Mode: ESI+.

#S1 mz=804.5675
strong (>30%): 273.1851 [C18H25O2+] 244.1641 [C11H22N3O3+] 186.1226 [C8H16N3O2+] 215.1447 175.1306 302.2079 117.0866 233.1740 [C12H25O4+] 801.0351 447.2970 505.3336 [C25H50N2O6P+] 99.0754 331.2262 389.2564
-> Ion formula probably C45H79N3O7P+. Another ion of the same compound would help confirm this. Confidence 0.63. It comes off at 381 s.

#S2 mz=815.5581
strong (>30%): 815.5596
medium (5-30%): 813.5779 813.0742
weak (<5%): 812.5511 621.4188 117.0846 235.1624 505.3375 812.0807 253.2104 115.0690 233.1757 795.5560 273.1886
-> Ion formula probably C46H81NaO8P+. Another ion of the same compound would help confirm this. It comes off at 380 s.

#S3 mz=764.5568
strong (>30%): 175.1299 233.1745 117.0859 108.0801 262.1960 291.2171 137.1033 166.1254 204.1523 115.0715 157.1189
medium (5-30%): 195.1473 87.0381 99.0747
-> Ion formula probably C42H79NNaO9+. Another ion of the same compound would help confirm this. Some main peaks are unassigned, so the spectrum may be mixed. It comes off at 371 s.

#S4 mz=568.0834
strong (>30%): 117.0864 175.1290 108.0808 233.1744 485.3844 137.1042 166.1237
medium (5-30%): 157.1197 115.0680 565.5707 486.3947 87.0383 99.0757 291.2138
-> Fragments with one fitting formula: 166.1237 C10H16NO+, 108.0808 C7H10N+. It comes off at 402 s.

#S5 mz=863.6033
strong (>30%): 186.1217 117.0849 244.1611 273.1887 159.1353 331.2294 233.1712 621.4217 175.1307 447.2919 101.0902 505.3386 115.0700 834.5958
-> Not annotated. It comes off at 389 s.

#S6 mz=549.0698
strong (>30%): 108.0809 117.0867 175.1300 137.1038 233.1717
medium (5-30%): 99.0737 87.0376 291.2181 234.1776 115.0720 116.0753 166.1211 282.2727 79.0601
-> Fragments with one fitting formula: 108.0809 C7H10N+. It comes off at 393 s.

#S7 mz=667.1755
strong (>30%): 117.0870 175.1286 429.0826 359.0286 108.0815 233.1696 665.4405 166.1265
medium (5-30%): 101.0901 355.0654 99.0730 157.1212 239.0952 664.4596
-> Reads as siloxane background ion. This scan alone may not settle the call. Confidence 0.93. It comes off at 364 s.

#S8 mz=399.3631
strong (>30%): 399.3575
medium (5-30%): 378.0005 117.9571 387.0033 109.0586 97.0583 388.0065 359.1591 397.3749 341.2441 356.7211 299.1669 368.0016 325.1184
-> Ion formula probably C28H47O+. This scan alone may not settle the call. It comes off at 418 s.

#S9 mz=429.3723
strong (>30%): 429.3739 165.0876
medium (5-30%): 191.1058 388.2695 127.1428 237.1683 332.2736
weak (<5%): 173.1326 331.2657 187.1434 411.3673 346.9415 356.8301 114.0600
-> Ion formula probably C29H49O2+. It comes off at 420 s.

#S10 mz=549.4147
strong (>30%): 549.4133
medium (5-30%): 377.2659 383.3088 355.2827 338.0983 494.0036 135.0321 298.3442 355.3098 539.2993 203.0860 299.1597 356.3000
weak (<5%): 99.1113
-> Ion formula probably C31H58NaO6+. This scan alone may not settle the call. It comes off at 423 s.

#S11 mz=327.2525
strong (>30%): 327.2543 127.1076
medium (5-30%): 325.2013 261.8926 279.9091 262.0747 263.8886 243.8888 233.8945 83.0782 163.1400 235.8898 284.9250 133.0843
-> Ion formula probably C19H35O4+. This scan alone may not settle the call. Some main peaks are unassigned, so the spectrum may be mixed. It comes off at 376 s.

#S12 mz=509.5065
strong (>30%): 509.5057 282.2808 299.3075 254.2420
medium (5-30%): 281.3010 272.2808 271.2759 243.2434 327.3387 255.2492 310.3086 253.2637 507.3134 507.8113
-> Ion formula C32H65N2O2+; adduct and structure open. This scan alone may not settle the call. It comes off at 422 s.

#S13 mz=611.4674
strong (>30%): 423.3623 [C30H47O+] 424.3682
medium (5-30%): 609.5175 425.3687
weak (<5%): 590.5431 159.1358 [C9H19O2+] 217.1895 262.2505 117.0865 175.1298 327.2677 257.1155 405.3539 591.5623
-> C39H63O5+; most likely C39H62O5 as [M+H]+. No structure assigned. This scan alone may not settle the call. Confidence 0.81. It comes off at 373 s.

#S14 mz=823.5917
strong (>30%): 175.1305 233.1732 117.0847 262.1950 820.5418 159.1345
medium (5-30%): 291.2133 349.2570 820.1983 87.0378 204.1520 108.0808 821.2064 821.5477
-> Ion formula probably C46H84N2O8P+. Another ion of the same compound would help confirm this. It comes off at 382 s.

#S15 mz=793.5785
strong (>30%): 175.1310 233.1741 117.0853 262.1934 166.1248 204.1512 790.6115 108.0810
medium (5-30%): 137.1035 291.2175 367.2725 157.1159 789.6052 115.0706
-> Ion formula probably C44H83NaO8P+. Another ion of the same compound would help confirm this. It comes off at 379 s.

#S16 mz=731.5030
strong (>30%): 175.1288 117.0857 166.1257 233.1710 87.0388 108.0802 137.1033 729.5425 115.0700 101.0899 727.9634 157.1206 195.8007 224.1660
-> Ion formula probably C41H73NaO7P+. Another ion of the same compound would help confirm this. Some main peaks are unassigned, so the spectrum may be mixed. It comes off at 366 s.

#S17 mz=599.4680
strong (>30%): 411.3603 [C29H47O+]
medium (5-30%): 412.3661 597.4686 117.0882 89.0538 175.1259
weak (<5%): 273.1905 243.1390 [C16H19O2+] 596.4172 599.4711 [precursor] 228.2153 271.8313 397.3525 543.5040
-> Ion formula probably C38H63O5+. This scan alone may not settle the call. Confidence 0.72. It comes off at 394 s.
Ranked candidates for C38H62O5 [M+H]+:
CCC(CCC(C)C1CCC2C3C(=O)C=C4CC(OC(=O)CCCCCCCC(=O)O)CCC4(C)C3CCC12C)C(C)C (in silico) 10%
none of these 90%

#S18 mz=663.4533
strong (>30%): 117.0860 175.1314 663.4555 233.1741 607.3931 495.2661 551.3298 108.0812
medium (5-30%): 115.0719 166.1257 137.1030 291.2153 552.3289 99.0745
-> Ion formula C42H64O4P+; adduct and structure open. This scan alone may not settle the call. It comes off at 377 s.

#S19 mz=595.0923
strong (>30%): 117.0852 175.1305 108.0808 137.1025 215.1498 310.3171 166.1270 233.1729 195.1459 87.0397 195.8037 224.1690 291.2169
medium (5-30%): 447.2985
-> Fragments with one fitting formula: 108.0808 C7H10N+. It comes off at 414 s.

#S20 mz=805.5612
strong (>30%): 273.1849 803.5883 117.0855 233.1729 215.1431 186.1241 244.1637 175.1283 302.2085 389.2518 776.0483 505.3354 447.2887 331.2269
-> Ion formula probably C46H79NO8P+. What was isolated is the M+1 isotope of that ion. It comes off at 371 s.

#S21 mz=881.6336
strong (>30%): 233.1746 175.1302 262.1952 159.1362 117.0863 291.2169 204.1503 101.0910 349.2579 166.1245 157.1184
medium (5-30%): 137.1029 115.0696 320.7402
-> Not annotated. It comes off at 403 s.

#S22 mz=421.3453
strong (>30%): 217.1555 [C15H21O+] 421.3492 [precursor]
medium (5-30%): 149.0188 218.1637 215.1792 [C16H23+] 127.1431 311.2458 325.2446 199.1450 149.0966 [C10H13O+] 403.3439 175.1234 326.2592 109.0923
-> Ion formula probably C30H45O+. This scan alone may not settle the call. Confidence 0.78. It comes off at 371 s.
Ranked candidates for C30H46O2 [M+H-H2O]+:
CC(C)C1C(O)CC2(C)CCC3(C)C(=CCC4C5(C)C=CC(=O)C(C)(C)C5CCC43C)C12 10%
none of these 90%

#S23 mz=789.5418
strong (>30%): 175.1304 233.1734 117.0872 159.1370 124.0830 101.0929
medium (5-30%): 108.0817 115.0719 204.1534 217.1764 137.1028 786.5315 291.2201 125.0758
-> Ion formula probably C46H78O8P+. Another ion of the same compound would help confirm this. It comes off at 385 s.

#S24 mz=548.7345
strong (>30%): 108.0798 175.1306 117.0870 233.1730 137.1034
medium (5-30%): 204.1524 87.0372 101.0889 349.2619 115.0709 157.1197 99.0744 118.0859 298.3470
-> Fragments with one fitting formula: 118.0859 C5H12NO2+. It comes off at 393 s.

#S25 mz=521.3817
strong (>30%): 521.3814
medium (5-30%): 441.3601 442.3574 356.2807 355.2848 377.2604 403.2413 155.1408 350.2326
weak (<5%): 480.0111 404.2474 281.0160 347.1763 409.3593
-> Ion formula probably C29H54NaO6+. This scan alone may not settle the call. It comes off at 399 s.

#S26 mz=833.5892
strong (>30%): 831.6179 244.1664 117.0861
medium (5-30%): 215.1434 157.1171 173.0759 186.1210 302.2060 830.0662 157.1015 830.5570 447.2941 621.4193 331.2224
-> Ion formula probably C48H83NO8P+. What was isolated is the M+1 isotope of that ion. It comes off at 387 s.

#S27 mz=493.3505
strong (>30%): 493.3490 [precursor]
medium (5-30%): 327.2527 [C19H35O4+] 349.2357 [C19H34NaO4+]
weak (<5%): 489.8125 328.2571 487.8088 350.2372 329.2620 491.3379 127.1094 363.7849 353.3028 263.2301 397.8173
-> Ion formula probably C27H50NaO6+. It comes off at 376 s.

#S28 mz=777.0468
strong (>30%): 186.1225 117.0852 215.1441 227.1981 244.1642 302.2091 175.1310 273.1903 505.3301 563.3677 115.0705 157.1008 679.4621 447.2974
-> Fragments with one fitting formula: 157.1008 C12H13+. It comes off at 363 s.

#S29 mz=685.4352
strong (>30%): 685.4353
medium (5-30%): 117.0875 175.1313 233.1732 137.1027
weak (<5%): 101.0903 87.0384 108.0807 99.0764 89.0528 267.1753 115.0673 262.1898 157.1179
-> Ion formula C42H63NaO4P+; adduct and structure open. Another ion of the same compound would help confirm this. It comes off at 382 s.

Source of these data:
Source: Homo sapiens
Mass spectrometer: maXis
Material: skin
Clinical group: healthy
Project: DrugMetabolism
Tags: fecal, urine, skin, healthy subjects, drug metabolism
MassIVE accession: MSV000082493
